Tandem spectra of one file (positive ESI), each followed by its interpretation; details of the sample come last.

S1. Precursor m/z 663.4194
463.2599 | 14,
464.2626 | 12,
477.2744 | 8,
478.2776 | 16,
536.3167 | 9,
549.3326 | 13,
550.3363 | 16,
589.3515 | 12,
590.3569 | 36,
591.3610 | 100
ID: C33H58N4NaO8+; most likely C33H58N4O8 as [M+Na]+. No structure assigned. What was isolated is the M+2 isotope of that ion. Eluted at 10.3 min.

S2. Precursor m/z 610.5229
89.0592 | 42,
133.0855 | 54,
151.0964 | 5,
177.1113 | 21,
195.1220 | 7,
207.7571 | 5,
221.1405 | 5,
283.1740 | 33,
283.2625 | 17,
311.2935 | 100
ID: Ion formula probably C33H72NO8+. Eluted at 11.2 min.
Chance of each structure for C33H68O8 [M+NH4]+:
  CCCCCCCCCCCCCCCCCCCOCCOCCOCCOCCOCCOCCOCCO (in silico) (0.06)
  CCCCCCCCCCCCCCCCCCOCC(C)OCCOCCOCCOCCOCCOCCO (in silico) (0.05)
  other (0.89)
Peaks:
  311.2935 = C20H39O2+
  283.2625 = C18H35O2+
  283.1740 = C12H27O7+
  195.1220 = C8H19O5+
  151.0964 = C6H15O4+

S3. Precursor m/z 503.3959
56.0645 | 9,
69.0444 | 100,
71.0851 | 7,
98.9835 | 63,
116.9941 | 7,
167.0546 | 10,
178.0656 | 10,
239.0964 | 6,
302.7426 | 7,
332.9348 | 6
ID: Small ions: 71.0851 C5H11+, 69.0444 C3H5N2+. Eluted at 12.0 min.

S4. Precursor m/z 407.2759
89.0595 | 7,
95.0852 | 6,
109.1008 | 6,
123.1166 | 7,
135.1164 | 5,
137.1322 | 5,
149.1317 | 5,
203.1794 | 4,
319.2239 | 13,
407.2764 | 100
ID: Ion formula probably C22H40NaO5+. Another ion of the same compound would help confirm this. Eluted at 10.2 min.
Peaks:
  407.2764 = C22H40NaO5+ precursor
  319.2239 = C18H32NaO3+ (loss of C4H8O2)
  203.1794 = C15H23+
  149.1317 = C11H17+
  137.1322 = C10H17+
  135.1164 = C10H15+
  123.1166 = C9H15+
  109.1008 = C8H13+
  95.0852 = C7H11+

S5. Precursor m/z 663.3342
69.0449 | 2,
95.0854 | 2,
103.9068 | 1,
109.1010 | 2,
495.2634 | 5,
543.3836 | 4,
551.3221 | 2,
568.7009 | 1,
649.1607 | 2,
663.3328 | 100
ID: Small ions: 109.1010 C8H13+, 95.0854 C7H11+, 69.0449 C3H5N2+. Eluted at 10.8 min.

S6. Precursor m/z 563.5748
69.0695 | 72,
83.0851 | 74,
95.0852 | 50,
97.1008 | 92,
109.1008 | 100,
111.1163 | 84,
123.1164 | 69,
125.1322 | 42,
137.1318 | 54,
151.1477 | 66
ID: Ion formula probably C38H75O2+. Eluted at 13.1 min.
Peaks:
  151.1477 = C11H19+
  137.1318 = C10H17+
  125.1322 = C9H17+
  123.1164 = C9H15+
  111.1163 = C8H15+
  109.1008 = C8H13+
  97.1008 = C7H13+
  95.0852 = C7H11+
  83.0851 = C6H11+
  69.0695 = C5H9+

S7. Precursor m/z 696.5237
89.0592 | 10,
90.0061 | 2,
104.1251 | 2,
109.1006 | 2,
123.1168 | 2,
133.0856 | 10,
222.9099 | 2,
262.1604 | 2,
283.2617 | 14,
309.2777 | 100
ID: Tentatively CCCCCCCCC=CCCCCCCCC(=O)OCCOCCOCCOCCOCCOCCOCCOCCOCCO or a related isomer (C36H70O11, [M+NH4]+). Eluted at 10.9 min.
Chance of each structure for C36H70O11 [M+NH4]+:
  CCCCCCCCC=CCCCCCCCC(=O)OCCOCCOCCOCCOCCOCCOCCOCCOCCO (0.62)
  other (0.38)
Peaks:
  309.2777 = C20H37O2+
  283.2617 = C18H35O2+
  133.0856 = C6H13O3+
  89.0592 = C4H9O2+

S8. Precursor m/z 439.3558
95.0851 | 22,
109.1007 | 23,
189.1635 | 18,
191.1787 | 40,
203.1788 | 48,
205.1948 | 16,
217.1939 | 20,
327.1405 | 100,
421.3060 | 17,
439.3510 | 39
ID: The ion is C30H47O2+. Eluted at 10.6 min.
Chance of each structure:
  Ursolic acid (Malol), CC1CC(C(=O)O)C2CCC3(C)C(=CCC4C5(C)CCC(O)C(C)(C)C5CCC43C)C2C1C as [M+H-H2O]+ (0.06)
  Betulinic Acid, C=C(C)C1CCC2(C(=O)O)CCC3(C)C(CCC4C5(C)CCC(O)C(C)(C)C5CCC43C)C12 as [M+H-H2O]+ (0.05)
  CC1CCC2(C)CCC3(C(=O)O)C(=CCC4C5(C)CCC(O)C(C)(C)C5CCC43C)C2C1C as [M+H-H2O]+ (0.04)
  Oleanolic acid, CC1(C)CCC2(C(=O)O)CCC3(C)C(=CCC4C5(C)CCC(O)C(C)(C)C5CCC43C)C2C1 as [M+H-H2O]+ (0.04)
  CC1CCC2(C(=O)O)CCC3(C)C(=CCC4C5(C)CC=CC(C)(C)C5CCC43C)C2C1C as [M+H]+ (0.04)
  other (0.77)
Peaks:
  439.3510 = C30H47O2+ precursor
  217.1939 = C16H25+
  205.1948 = C15H25+
  203.1788 = C15H23+
  191.1787 = C14H23+
  189.1635 = C14H21+
  109.1007 = C8H13+
  95.0851 = C7H11+

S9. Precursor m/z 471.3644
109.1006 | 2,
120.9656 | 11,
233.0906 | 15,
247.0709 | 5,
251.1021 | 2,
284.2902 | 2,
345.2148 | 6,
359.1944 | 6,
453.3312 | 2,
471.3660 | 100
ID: The ion is C25H52NaO6+. Another ion of the same compound would help confirm this. Eluted at 11.0 min.

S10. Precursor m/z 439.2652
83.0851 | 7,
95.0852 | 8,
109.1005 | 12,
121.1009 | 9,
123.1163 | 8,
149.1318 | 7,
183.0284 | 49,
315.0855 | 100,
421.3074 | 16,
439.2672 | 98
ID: Small ions: 149.1318 C11H17+, 123.1163 C9H15+, 121.1009 C9H13+, 109.1005 C8H13+, 95.0852 C7H11+, 83.0851 C6H11+. Eluted at 9.8 min.

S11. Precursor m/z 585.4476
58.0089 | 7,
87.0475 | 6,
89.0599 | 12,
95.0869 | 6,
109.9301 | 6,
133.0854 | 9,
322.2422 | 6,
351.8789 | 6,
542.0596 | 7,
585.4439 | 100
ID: Ion formula probably C35H62NaO5+. Another ion of the same compound would help confirm this. Eluted at 13.9 min.

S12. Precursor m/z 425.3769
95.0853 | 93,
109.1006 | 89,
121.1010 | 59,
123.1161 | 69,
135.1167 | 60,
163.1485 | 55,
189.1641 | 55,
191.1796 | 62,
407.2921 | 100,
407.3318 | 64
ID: The ion is C30H49O+. Eluted at 10.2 min.
Peaks:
  191.1796 = C14H23+
  189.1641 = C14H21+
  163.1485 = C12H19+
  135.1167 = C10H15+
  123.1161 = C9H15+
  121.1010 = C9H13+
  109.1006 = C8H13+
  95.0853 = C7H11+

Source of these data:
Source given for the study: environmental samples
Instrument: LTQ Orbitrap Elite
Study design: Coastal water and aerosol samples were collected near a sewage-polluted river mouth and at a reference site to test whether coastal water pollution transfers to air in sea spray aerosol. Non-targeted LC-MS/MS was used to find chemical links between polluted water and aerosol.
Sample metadata: material: sea spray aerosol on filter
Dataset: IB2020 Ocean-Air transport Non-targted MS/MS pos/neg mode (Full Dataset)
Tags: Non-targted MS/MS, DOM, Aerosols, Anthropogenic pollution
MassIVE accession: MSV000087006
